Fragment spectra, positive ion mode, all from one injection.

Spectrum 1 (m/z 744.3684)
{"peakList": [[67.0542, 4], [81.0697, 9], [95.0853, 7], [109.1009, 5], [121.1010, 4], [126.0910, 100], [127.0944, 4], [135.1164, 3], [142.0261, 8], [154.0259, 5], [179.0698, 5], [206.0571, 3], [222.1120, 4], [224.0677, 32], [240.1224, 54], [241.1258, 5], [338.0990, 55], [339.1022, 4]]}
Fragments with one fitting formula: 126.0910 C7H12NO+, 95.0853 C7H11+, 81.0697 C6H9+. Candidate ion formulas, none certain: C38H54N3O12+ (score 0.10, explains 97%). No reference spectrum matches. RT = 5.9 min

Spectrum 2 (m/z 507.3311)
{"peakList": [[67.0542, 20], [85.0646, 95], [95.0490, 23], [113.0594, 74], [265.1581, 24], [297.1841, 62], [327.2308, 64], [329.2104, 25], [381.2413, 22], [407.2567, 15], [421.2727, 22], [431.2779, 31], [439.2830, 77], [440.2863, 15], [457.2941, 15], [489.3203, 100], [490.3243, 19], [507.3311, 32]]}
Losses from the precursor: H2O to 489.3203. Likely formula C29H46O7 ([M+H]+, ion C29H47O7+). RT = 5.9 min

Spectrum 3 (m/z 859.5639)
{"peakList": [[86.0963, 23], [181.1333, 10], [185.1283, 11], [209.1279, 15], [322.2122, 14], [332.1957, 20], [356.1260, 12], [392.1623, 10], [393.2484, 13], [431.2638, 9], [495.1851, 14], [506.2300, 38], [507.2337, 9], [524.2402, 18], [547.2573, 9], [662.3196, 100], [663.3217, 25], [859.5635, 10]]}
Fragments with one fitting formula: 86.0963 C5H12N+. Often a marker: 86.0963 (leucine or isoleucine immonium); isomers are possible. No confident formula. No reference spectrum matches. RT = 5.7 min

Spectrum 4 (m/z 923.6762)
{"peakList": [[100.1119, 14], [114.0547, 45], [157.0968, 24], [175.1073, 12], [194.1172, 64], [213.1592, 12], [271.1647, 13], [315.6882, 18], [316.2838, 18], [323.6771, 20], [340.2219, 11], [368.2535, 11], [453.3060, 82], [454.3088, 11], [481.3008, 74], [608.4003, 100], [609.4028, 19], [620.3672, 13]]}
Fragments with one fitting formula: 157.0968 C7H13N2O2+, 114.0547 C5H8NO2+, 100.1119 C6H14N+. No confident formula. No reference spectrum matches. RT = 5.8 min

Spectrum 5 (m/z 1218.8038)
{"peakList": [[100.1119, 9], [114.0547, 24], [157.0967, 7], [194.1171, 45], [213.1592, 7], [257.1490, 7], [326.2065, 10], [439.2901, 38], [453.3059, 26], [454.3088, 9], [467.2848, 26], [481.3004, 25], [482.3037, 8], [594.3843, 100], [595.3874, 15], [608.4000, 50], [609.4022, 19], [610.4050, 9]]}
Fragments with one fitting formula: 157.0967 C7H13N2O2+, 114.0547 C5H8NO2+, 100.1119 C6H14N+. No confident formula. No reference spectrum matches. RT = 5.7 min

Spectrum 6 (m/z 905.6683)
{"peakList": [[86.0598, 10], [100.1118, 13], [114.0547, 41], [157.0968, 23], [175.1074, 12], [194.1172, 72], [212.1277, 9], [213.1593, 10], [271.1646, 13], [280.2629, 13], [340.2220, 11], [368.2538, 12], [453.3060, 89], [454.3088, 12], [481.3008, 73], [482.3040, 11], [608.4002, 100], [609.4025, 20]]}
Fragments with one fitting formula: 157.0968 C7H13N2O2+, 114.0547 C5H8NO2+, 100.1118 C6H14N+, 86.0598 C4H8NO+. No confident formula. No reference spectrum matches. RT = 5.8 min

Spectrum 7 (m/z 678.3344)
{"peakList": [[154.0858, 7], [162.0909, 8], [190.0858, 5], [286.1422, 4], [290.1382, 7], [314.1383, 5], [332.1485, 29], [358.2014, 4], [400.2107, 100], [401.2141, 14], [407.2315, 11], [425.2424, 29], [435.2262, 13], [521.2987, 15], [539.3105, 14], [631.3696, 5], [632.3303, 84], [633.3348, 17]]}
Losses from the precursor: CH2O2 to 632.3303. Fragments with one fitting formula: 154.0858 C8H12NO2+. Candidate ion formulas, none certain: C35H49N3NaO9+ (score 0.22, explains 97%). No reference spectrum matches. RT = 5.7 min

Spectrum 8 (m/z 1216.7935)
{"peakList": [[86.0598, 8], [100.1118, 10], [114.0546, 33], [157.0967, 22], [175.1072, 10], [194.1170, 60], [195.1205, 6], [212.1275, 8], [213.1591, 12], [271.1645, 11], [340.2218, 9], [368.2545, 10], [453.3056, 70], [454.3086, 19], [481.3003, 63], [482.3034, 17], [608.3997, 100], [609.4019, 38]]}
The ion is C62H107N10O14+. The selected precursor is its M+1 isotope peak. RT = 5.8 min

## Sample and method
Sample origin: Alternaria
Mass spectrometer: Q Exactive
Sample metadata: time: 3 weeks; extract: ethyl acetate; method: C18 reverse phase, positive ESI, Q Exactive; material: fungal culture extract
Project: Chemical and Genetic Fungal Diversity
